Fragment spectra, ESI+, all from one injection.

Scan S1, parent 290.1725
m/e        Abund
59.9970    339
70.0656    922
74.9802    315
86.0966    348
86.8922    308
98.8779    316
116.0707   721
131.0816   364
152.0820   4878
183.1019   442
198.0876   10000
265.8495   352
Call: Small ions: 116.0707 C5H10NO2+, 70.0656 C4H8N+. It comes off at 54 s.

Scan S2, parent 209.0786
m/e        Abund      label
55.0184    922        C3H3O+ (loss of C6H11NaO3)
97.0658    598        C6H9O+ (loss of C3H5NaO3)
99.0441    680        C5H7O2+ (loss of C4H7NaO2)
107.0859   810        C8H11+ (loss of CH3NaO4)
109.0653   1310       C7H9O+ (loss of C2H5NaO3)
111.0804   1035       C7H11O+ (loss of C2H3NaO3)
121.0650   1010       C8H9O+ (loss of CH5NaO3)
121.1016   851
123.0808   726        C8H11O+ (loss of CH3NaO3)
149.0962   1444
151.0761   1680       C9H11O2+ (loss of H3NaO2)
177.0545   1086
188.0043   624
191.1067   791
209.0785   10000      C9H14NaO4+ precursor
Call: Ion C9H14NaO4+, likely [M+Na]+ of C9H14O4; structure open. This ion alone may not settle the call. It comes off at 56 s.

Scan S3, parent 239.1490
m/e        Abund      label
89.0599    10000      C4H9O2+ (*CCOCCO)
95.0493    264
99.0445    201
111.0805   266
133.0861   3955       C6H13O3+ (*CCOCCOCCO)
151.0969   352
177.1124   277
179.0698   436
195.1234   238
221.0818   268
239.1474   609        C10H23O6+ precursor
Call: Likely pentaethylene glycol, OCCOCCOCCOCCOCCO (C10H22O6, [M+H]+). Class: Organooxygen compounds. It comes off at 61 s.
Candidates for C10H22O6 [M+H]+, with the chance of each: pentaethylene glycol, OCCOCCOCCOCCOCCO 0.89; none of these 0.11

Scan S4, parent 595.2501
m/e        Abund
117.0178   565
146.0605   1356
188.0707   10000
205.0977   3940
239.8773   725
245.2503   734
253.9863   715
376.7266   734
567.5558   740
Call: Candidate ion formulas, none certain: C28H39N2O12+ 0.13. It comes off at 62 s.

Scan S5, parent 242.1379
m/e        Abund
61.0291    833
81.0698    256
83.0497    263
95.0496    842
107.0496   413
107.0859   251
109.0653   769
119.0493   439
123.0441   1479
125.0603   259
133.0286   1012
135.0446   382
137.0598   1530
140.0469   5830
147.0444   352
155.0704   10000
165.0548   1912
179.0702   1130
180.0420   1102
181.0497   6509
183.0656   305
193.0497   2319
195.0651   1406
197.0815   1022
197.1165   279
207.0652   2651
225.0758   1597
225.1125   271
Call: Small ions: 155.0704 C8H11O3+, 123.0441 C7H7O2+, 109.0653 C7H9O+, 95.0496 C6H7O+. It comes off at 67 s.

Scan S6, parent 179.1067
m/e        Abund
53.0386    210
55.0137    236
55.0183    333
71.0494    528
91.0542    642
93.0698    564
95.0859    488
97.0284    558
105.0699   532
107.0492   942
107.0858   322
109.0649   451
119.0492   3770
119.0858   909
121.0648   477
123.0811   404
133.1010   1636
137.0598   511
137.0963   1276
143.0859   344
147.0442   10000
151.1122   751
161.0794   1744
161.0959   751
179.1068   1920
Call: Ion formula C11H15O2+; adduct and structure open. It comes off at 111 s.

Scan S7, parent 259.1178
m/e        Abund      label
57.0340    930        C3H5O+
75.0444    760        C3H7O2+ (loss of C9H12O4)
79.0546    734        C6H7+ (loss of C6H12O6)
85.0651    791        C5H9O+ (loss of C7H10O5)
93.0700    2905       C7H9+ (loss of C5H10O6)
95.0491    1846       C6H7O+ (loss of C6H12O5)
95.0856    1050       C7H11+ (loss of C5H8O6)
97.0647    1497       C6H9O+ (loss of C6H10O5)
99.0443    1368       C5H7O2+ (loss of C7H12O4)
101.0598   1510       C5H9O2+ (loss of C7H10O4)
109.0652   1183       C7H9O+ (loss of C5H10O5)
111.0805   2150       C7H11O+ (loss of C5H8O5)
121.0651   2749       C8H9O+ (loss of C4H10O5)
123.0807   1416       C8H11O+ (loss of C4H8O5)
125.0599   1081       C7H9O2+ (loss of C5H10O4)
125.0963   735        C8H13O+ (loss of C4H6O5)
129.0545   1899       C6H9O3+ (loss of C6H10O3)
139.0755   10000      C8H11O2+ (loss of C4H8O4)
141.0915   1490       C8H13O2+ (loss of C4H6O4)
156.1385   7495
167.0703   5249       C9H11O3+ (loss of C3H8O3)
177.0912   1025       C11H13O2+ (loss of CH6O4)
181.0865   883        C10H13O3+ (loss of C2H6O3)
181.1227   915        C11H17O2+ (loss of CH2O4)
185.0810   869        C9H13O4+ (loss of C3H6O2)
223.0968   841        C12H15O4+ (loss of 2 H2O)
241.1062   1035
259.1178   3687       C12H19O6+ precursor
Call: Ion C12H19O6+, likely [M+H]+ of C12H18O6; structure open. This scan alone may not settle the call. It comes off at 122 s.

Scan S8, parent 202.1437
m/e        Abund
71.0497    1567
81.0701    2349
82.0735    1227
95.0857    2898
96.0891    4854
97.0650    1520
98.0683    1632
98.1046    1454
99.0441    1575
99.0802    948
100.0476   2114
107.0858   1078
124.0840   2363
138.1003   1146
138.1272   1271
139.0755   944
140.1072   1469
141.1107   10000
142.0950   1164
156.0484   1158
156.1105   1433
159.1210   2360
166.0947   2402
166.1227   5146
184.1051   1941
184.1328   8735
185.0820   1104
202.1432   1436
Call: Tentative composition C10H20NO3+. Much of the strong signal is not assigned to this ion. It comes off at 124 s.

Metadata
Sample origin: Homo sapiens
Mass spectrometer: Q Exactive
Run details: material: skin swab
Study: Pharm vs Control Skin study
Tags: Skin, Metabolomics, Drugs
